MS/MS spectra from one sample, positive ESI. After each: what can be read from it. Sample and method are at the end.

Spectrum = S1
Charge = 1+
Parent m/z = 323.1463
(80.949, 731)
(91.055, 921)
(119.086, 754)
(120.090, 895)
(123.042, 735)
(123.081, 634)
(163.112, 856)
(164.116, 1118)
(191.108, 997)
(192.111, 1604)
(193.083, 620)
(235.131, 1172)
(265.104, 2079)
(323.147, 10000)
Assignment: Fragments with one fitting formula: 163.112 C11H15O+, 119.086 C9H11+, 91.055 C7H7+. Commonly read as 91.055 (benzyl or tropylium), though other structures fit. No formula scored well. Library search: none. RT 12.7 min.

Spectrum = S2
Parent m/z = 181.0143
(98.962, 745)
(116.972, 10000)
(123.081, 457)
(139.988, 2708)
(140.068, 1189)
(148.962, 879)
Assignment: Reads as inorganic or metal-containing ion. (p = 0.80). RT 12.7 min.

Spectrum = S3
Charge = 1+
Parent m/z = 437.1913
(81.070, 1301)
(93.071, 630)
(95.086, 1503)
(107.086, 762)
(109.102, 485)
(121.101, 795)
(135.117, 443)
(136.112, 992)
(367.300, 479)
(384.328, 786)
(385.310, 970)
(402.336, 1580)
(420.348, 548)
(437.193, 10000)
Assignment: Assigned ions: 121.101 C9H13+, 95.086 C7H11+, 81.070 C6H9+. Tentative composition C24H30NaO6+. (p = 0.72). RT 12.7 min.

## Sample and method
Method: UHPLC Q Exactive Orbitrap
Run type: blank
Project: Ocean Sediments
